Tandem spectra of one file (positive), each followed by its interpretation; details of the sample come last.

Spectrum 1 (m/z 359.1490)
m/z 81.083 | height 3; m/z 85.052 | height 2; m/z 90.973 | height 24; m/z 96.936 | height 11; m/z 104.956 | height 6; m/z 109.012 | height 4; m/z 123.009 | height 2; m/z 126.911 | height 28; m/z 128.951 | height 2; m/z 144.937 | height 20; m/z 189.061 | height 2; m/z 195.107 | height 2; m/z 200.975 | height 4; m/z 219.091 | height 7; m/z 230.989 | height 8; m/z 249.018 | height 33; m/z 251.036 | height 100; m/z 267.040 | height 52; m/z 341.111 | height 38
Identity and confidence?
Ion formula probably C20H23O6+. A better scan would help confirm this. Some main peaks are unassigned, so the spectrum may be mixed. RT = 361 s

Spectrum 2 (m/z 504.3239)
m/z 195.100 | height 2; m/z 312.187 | height 3; m/z 319.109 | height 6 | ann C17H20O4P+; m/z 372.242 | height 2; m/z 375.172 | height 100 | ann C21H28O4P+; m/z 431.234 | height 65 | ann C25H36O4P+ (C4H11N lost); m/z 444.300 | height 4; m/z 487.297 | height 18 | ann C29H44O4P+ (NH3 lost)
Which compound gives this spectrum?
Ion formula probably C29H47NO4P+. Confidence 0.59. RT = 324 s.
Structure candidates for C29H43O4P [M+NH4]+, most likely first: CC(C)(C)c1cc2c(c(C(C)(C)C)c1)OP(=O)(O)Oc1c(cc(C(C)(C)C)cc1C(C)(C)C)C2 47%; not listed 53%

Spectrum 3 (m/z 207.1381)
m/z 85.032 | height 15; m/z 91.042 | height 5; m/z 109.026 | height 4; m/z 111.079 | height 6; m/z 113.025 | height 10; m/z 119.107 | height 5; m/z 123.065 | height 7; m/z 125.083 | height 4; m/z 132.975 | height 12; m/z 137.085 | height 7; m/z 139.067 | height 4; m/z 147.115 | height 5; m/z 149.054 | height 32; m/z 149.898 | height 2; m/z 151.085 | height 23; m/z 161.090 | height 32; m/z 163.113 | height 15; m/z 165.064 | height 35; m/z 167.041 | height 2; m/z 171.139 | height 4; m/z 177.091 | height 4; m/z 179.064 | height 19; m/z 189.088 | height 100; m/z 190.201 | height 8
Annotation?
Ion formula C13H19O2+; adduct and structure open. A better scan would help confirm this. Some main peaks are unassigned, so the spectrum may be mixed. RT = 329 s

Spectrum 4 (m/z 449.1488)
m/z 147.117 | height 2; m/z 260.993 | height 13 | ann C5H11O8P2+; m/z 337.024 | height 58 | ann C11H15O8P2+; m/z 386.243 | height 2; m/z 393.087 | height 100 | ann C15H23O8P2+ (C4H8 lost); m/z 449.149 | height 17 | ann C19H31O8P2+ precursor
What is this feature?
Ion formula probably C19H31O8P2+. A better scan would help confirm this. Confidence 0.71. RT = 381 s.
Structure candidates for C19H30O8P2 [M+H]+, most likely first: CC(C)(C)c1ccc(OP2(=O)OCC3(COP(=O)(O)OC3)CO2)c(C(C)(C)C)c1 32%; not listed 68%

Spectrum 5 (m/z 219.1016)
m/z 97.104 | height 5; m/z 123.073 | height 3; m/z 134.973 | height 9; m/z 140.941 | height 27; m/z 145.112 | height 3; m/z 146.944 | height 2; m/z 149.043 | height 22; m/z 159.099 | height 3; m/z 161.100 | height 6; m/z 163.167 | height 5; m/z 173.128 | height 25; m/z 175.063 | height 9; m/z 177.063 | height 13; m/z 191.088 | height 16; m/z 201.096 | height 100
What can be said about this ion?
Ion formula C13H15O3+; adduct and structure open. A better scan would help confirm this. Some main peaks are unassigned, so the spectrum may be mixed. RT = 383 s

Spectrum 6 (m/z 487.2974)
m/z 295.189 | height 2; m/z 319.110 | height 19 | ann C17H20O4P+; m/z 375.173 | height 100 | ann C21H28O4P+; m/z 431.235 | height 14 | ann C25H36O4P+ (C4H8 lost)
What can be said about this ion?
Tentatively CC(C)(C)c1cc2c(c(C(C)(C)C)c1)OP(=O)(O)Oc1c(cc(C(C)(C)C)cc1C(C)(C)C)C2 (C29H43O4P, [M+H]+). Class: Organic phosphoric acids and derivatives. Confidence 0.52. RT = 333 s.
Structure candidates for C29H43O4P [M+H]+, most likely first: CC(C)(C)c1cc2c(c(C(C)(C)C)c1)OP(=O)(O)Oc1c(cc(C(C)(C)C)cc1C(C)(C)C)C2 52%; CC(C)(C)c1ccc2c(C(C)(C)C)c1Cc1c(C(C)(C)C)ccc(c1C(C)(C)C)OP(=O)(O)O2 4%; COP1(=O)Oc2c(cc(C(C)(C)C)cc2C(C)(C)C)-c2cc(C(C)(C)C)cc(C(C)(C)C)c2O1 4%; CC(C)(C)c1cc2c(c(C(C)(C)C)c1)Cc1c(cc(C(C)(C)C)cc1C(C)(C)C)OP(=O)(O)O2 4%; not listed 36%

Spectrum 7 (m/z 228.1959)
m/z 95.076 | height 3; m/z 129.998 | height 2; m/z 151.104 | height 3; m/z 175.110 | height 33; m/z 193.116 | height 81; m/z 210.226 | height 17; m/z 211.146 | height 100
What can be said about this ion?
Ion formula probably C13H26NO2+. A better scan would help confirm this. Some main peaks are unassigned, so the spectrum may be mixed. RT = 359 s

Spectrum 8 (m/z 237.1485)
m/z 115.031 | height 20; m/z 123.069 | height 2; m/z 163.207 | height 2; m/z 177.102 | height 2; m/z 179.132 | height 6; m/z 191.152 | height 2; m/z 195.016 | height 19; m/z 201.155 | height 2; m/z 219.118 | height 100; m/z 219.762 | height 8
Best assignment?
Ion formula C14H21O3+; adduct and structure open. A better scan would help confirm this. Some main peaks are unassigned, so the spectrum may be mixed. RT = 374 s

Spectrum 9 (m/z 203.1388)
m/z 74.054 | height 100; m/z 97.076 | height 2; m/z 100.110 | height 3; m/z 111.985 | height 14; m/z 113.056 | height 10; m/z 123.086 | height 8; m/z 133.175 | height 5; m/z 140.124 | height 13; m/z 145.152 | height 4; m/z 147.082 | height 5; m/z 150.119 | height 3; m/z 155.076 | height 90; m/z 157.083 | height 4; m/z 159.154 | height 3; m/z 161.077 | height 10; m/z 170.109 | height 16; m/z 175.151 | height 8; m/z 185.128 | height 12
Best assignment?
Ion formula probably C9H19N2O3+. A better scan would help confirm this. Some main peaks are unassigned, so the spectrum may be mixed. RT = 366 s

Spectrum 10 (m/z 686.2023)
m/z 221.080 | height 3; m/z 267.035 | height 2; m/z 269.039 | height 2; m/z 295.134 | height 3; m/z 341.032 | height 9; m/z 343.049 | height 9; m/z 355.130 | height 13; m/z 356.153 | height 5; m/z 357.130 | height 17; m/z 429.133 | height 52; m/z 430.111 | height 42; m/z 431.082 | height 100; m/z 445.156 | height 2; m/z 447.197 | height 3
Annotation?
Reads as siloxane background ion. A better scan would help confirm this. Confidence 0.93. RT = 339 s

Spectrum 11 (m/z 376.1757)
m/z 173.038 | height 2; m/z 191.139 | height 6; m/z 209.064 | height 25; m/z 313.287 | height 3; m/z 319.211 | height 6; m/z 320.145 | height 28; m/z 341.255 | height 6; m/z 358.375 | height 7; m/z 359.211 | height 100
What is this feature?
Ion formula probably C20H26NO6+. A better scan would help confirm this. Some main peaks are unassigned, so the spectrum may be mixed. RT = 345 s

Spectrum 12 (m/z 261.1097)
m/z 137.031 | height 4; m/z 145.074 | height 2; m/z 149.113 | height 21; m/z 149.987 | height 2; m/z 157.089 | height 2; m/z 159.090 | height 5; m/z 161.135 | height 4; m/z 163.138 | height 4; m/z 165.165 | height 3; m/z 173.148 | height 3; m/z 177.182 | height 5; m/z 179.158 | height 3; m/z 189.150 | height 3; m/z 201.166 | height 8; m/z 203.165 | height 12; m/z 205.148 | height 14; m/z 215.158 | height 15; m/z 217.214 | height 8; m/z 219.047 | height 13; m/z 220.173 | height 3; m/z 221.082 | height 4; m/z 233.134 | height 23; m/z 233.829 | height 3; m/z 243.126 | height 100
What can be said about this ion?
Ion formula C13H18NaO4+; adduct and structure open. This ion alone may not settle the call. Some main peaks are unassigned, so the spectrum may be mixed. RT = 371 s

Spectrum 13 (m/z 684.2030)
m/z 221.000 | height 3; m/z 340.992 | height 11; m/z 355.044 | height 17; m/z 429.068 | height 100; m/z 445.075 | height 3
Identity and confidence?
Reads as siloxane background ion. A better scan would help confirm this. Confidence 0.93. RT = 336 s

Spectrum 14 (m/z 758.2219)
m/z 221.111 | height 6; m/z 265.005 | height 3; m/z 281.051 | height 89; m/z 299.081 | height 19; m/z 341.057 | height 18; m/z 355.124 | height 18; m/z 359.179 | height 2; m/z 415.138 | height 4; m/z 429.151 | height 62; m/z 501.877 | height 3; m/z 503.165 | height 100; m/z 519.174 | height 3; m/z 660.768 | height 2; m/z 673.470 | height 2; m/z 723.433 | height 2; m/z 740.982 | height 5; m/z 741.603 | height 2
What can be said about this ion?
Reads as siloxane background ion. A better scan would help confirm this. Confidence 0.93. RT = 349 s

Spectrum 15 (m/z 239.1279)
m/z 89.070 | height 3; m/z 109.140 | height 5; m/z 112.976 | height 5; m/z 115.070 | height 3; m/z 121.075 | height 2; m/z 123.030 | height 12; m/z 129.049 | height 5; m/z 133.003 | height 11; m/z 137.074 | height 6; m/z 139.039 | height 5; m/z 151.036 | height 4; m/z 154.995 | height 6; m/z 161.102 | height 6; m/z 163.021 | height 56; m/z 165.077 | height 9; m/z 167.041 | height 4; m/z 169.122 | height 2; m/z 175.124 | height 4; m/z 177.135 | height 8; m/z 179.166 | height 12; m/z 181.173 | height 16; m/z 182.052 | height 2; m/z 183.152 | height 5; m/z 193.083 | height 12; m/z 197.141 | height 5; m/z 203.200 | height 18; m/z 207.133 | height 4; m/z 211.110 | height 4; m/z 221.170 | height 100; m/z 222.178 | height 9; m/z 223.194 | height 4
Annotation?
Ion formula C13H19O4+; adduct and structure open. A better scan would help confirm this. Some main peaks are unassigned, so the spectrum may be mixed. RT = 373 s

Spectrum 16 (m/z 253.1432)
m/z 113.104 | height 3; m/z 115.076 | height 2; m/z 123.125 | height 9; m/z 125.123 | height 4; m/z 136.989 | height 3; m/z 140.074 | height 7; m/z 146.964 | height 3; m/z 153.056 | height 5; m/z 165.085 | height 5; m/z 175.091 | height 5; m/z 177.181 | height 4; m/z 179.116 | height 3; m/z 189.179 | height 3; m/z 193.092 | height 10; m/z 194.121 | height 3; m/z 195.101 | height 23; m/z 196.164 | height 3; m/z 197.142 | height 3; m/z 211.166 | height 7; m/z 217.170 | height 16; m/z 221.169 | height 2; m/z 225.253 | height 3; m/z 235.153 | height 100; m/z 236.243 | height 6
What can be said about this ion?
Ion formula C14H21O4+; adduct and structure open. A better scan would help confirm this. Some main peaks are unassigned, so the spectrum may be mixed. RT = 324 s

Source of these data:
Source: Homo sapiens
Mass spectrometer: LTQ Orbitrap Velos
Study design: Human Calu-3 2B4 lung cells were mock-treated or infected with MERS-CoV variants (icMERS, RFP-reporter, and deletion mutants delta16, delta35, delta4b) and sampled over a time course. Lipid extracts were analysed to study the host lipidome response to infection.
Material: Calu-3 2B4 cells
Treatment: MERS-CoV delta16 mutant infection
Method: lipidomics, positive mode
Time: 18 hours
Project: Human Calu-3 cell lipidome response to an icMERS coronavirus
